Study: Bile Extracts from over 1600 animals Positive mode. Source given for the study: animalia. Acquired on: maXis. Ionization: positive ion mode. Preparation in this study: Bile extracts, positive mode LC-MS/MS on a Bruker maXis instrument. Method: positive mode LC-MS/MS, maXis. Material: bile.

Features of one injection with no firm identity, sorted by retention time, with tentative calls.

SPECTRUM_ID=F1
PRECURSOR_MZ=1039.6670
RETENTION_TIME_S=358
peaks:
104.107 Th, 64 <C5H14NO+>
184.074 Th, 56
339.301 Th, 9
421.238 Th, 7
459.246 Th, 49
460.249 Th, 13
485.266 Th, 51
486.266 Th, 9
496.318 Th, 7
518.230 Th, 17
518.327 Th, 97
519.240 Th, 11
519.321 Th, 57
520.329 Th, 8
522.315 Th, 10
522.355 Th, 35
544.338 Th, 100
545.317 Th, 29
END
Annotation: Ion formula probably C52H101N2O14P2+. A better scan would help confirm this.

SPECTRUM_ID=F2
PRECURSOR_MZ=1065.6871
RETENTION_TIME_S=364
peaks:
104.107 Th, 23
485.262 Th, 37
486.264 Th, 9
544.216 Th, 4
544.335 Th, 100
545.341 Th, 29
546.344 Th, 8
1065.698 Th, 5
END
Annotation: Composition C52H104N2NaO14P2+; not identified further. Some main peaks are unassigned, so the spectrum may be mixed.

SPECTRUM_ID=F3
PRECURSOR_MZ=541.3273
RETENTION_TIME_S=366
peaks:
104.108 Th, 29
146.982 Th, 16 <C2H5NaO4P+>
339.285 Th, 11 <C19H40NaO3+>
485.262 Th, 100 <C23H43NaO7P+ (loss of C4H8)>
486.270 Th, 8
END
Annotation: Ion formula probably C27H51NaO7P+. Another ion of the same compound would help confirm this.

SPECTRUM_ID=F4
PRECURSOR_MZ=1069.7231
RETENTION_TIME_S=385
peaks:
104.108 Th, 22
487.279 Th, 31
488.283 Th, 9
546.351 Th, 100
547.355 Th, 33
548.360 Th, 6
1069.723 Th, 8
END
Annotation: Composition C52H108N2NaO14P2+; not identified further. Some main peaks are unassigned, so the spectrum may be mixed.

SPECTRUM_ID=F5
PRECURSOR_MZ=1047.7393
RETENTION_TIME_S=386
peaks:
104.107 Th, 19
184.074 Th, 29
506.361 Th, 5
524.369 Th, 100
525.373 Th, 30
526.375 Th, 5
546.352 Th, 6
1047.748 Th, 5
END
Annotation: Composition C52H109N2O14P2+; not identified further. Some main peaks are unassigned, so the spectrum may be mixed.

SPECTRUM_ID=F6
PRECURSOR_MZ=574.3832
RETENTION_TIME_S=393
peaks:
104.105 Th, 41
134.989 Th, 5
135.005 Th, 6
146.984 Th, 24 <C4H4O4P+>
176.993 Th, 5 <C3H7NaO5P+>
200.077 Th, 4
369.334 Th, 29 <C23H45O3+>
370.348 Th, 5
471.260 Th, 6
471.292 Th, 4
510.198 Th, 4
513.270 Th, 4
514.327 Th, 4 <C25H50NNaO6P+ (loss of C3H8O)>
515.196 Th, 4
515.311 Th, 100 <C25H49NaO7P+ (loss of C3H9N)>
516.266 Th, 10
516.309 Th, 27 <C24H48NNaO7P+ (loss of C4H10)>
517.298 Th, 5
END
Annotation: Ion C28H58NNaO7P+, likely [M+Na]+ of C28H58NO7P; structure open.

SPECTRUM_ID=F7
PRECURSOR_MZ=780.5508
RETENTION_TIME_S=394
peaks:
146.983 Th, 23
184.073 Th, 100
597.496 Th, 11
598.490 Th, 5 <C33H70NNaO4P+>
721.482 Th, 7 <C39H71NaO8P+ (loss of C3H9N)>
722.482 Th, 6
END
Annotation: Ion formula probably C42H80NNaO8P+. Likely class: Glycerophospholipids.

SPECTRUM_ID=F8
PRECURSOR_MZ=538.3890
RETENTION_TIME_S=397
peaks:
104.107 Th, 15 <C5H14NO+>
136.014 Th, 6
163.016 Th, 5 <C5H8O4P+>
184.021 Th, 4
184.074 Th, 100
185.074 Th, 9
258.117 Th, 7
355.322 Th, 6 <C22H43O3+>
538.385 Th, 7 <C27H57NO7P+ (precursor)>
END
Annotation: Ion C27H57NO7P+, likely [M+H]+ of C27H56NO7P; structure open.

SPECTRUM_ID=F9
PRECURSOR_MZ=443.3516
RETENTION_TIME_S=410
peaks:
95.084 Th, 7 <C7H11+>
109.103 Th, 5 <C8H13+>
121.102 Th, 15 <C9H13+>
133.100 Th, 9 <C10H13+>
135.117 Th, 5 <C10H15+>
149.128 Th, 5
175.149 Th, 10 <C13H19+>
177.103 Th, 4
177.164 Th, 100 <C13H21+>
178.169 Th, 15
189.165 Th, 20 <C14H21+>
191.172 Th, 6
203.147 Th, 6
203.181 Th, 33 <C15H23+>
204.182 Th, 6
207.171 Th, 9
215.182 Th, 5
END
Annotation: Ion C29H47O3+, likely [M+H]+ of C29H46O3; structure open.

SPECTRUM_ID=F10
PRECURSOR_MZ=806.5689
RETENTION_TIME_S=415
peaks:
143.010 Th, 6 <C2H8O5P+>
146.982 Th, 59
184.073 Th, 100 <C5H15NO4P+>
186.059 Th, 6
404.972 Th, 6
601.484 Th, 7 <C38H65O5+>
601.534 Th, 6
602.533 Th, 6
623.492 Th, 29
624.480 Th, 20
624.518 Th, 21
625.507 Th, 13
746.519 Th, 6 <C43H73NO7P+ (loss of C3H8O)>
747.399 Th, 8
747.482 Th, 24
748.502 Th, 9
749.498 Th, 10
806.577 Th, 17 <C46H81NO8P+ (precursor)>
END
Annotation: Tentatively the lipid PC 38:6 (C46H80NO8P, [M+H]+). A better scan would help confirm this.

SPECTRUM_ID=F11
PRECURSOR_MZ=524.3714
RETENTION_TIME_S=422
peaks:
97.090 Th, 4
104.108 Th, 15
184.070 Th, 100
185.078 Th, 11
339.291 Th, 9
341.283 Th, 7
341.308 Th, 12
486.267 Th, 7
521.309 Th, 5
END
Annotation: Composition C26H55NO7P+; not identified further. A better scan would help confirm this.

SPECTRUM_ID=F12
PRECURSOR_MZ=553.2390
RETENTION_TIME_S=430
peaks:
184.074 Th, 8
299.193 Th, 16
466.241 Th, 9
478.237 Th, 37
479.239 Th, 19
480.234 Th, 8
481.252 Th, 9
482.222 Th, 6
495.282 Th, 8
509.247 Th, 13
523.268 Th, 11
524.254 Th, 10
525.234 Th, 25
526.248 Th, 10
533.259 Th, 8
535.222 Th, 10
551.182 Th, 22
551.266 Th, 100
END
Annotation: Neutral losses: CO2 to 509.247, C2H2O3 to 479.239.

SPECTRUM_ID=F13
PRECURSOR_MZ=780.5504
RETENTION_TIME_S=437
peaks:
146.982 Th, 56 <C2H5NaO4P+>
184.073 Th, 100
575.496 Th, 12
576.510 Th, 6
597.485 Th, 28
598.484 Th, 13
721.469 Th, 19
722.484 Th, 10
780.555 Th, 18 <C42H80NNaO8P+ (precursor)>
END
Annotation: Ion formula probably C42H80NNaO8P+.

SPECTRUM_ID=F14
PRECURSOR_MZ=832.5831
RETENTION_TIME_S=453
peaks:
146.983 Th, 100 <C4H4O4P+>
164.990 Th, 13
184.073 Th, 74 <C5H15NO4P+>
185.071 Th, 10
203.178 Th, 8 <C15H23+>
301.210 Th, 15
341.301 Th, 16
627.522 Th, 19
628.528 Th, 9
649.416 Th, 10
649.521 Th, 98
650.508 Th, 43
651.509 Th, 9
773.428 Th, 11
773.508 Th, 41 <C45H74O8P+ (loss of C3H9N)>
774.520 Th, 26
775.528 Th, 8 <C45H76O8P+ (loss of C3H7N)>
832.591 Th, 32 <C48H83NO8P+ (precursor)>
END
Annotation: Likely the lipid PC 40:7 (C48H82NO8P, [M+H]+). A better scan would help confirm this.

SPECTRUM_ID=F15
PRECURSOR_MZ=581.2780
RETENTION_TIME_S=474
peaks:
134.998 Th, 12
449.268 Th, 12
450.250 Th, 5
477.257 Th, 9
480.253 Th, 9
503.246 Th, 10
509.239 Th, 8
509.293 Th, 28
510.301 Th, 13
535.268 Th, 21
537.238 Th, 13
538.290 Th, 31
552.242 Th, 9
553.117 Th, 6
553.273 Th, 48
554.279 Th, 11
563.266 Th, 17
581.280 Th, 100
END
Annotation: Ion formula probably C34H37N4O5+. A better scan would help confirm this.
